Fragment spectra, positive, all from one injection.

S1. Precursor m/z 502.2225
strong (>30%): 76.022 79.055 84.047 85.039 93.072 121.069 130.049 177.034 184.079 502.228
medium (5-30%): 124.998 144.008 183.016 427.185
Ion C22H36N3O8S+, likely [M+H]+ of C22H35N3O8S; structure open. Likely class: Carboxylic acids and derivatives. This scan alone may not settle the call. Confidence 0.76. Elutes at 156 s.

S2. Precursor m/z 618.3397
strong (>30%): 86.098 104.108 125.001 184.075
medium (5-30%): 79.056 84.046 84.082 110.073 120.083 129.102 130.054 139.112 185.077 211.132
Ion formula probably C30H53NO10P+. This scan alone may not settle the call. Confidence 0.72. Elutes at 156 s.

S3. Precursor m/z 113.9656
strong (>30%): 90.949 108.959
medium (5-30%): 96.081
Probably not a sample metabolite as such: iron adduct ion, FeC2H4NO+. This scan alone may not settle the call. Confidence 0.94. Elutes at 157 s.

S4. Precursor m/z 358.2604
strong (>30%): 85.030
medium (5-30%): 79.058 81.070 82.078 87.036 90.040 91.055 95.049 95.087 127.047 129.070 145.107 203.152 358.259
Main product ions: 129.070 C10H9+, 95.087 C7H11+, 85.030 C4H5O2+, 81.070 C6H9+. Ion formula probably C19H36NO5+. Confidence 0.78. Elutes at 161 s.

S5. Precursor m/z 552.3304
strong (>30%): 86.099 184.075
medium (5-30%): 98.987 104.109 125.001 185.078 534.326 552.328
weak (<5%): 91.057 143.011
Tentatively the lipid PC 18:1;O (C26H50NO9P, [M+H]+). Confidence 0.75. Elutes at 162 s.

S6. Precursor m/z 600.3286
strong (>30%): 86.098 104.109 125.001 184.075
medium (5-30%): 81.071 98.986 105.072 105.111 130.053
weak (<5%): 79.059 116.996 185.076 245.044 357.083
Assigned ions: 184.075 C5H15NO4P+, 125.001 C2H6O4P+, 104.109 C5H14NO+, 86.098 C5H12N+. Ion C30H51NO9P+, likely [M+H]+ of C30H50NO9P; structure open. Confidence 0.70. Elutes at 166 s.

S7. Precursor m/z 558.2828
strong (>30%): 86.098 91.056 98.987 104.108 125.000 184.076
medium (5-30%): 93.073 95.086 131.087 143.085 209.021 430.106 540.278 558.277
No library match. Formula candidates: C27H45NO9P+, score 0.16. Neutral losses: H2O to 540.278. Fragments with one fitting formula: 104.108 C5H14NO+, 93.073 C7H9+, 86.098 C5H12N+. Elutes at 166 s.

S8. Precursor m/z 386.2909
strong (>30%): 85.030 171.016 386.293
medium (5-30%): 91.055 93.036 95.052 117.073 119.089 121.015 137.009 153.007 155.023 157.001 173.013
Ion formula probably C21H40NO5+. This scan alone may not settle the call. Elutes at 171 s.

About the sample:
Instrument: maXis
Run type: pooled QC
Project: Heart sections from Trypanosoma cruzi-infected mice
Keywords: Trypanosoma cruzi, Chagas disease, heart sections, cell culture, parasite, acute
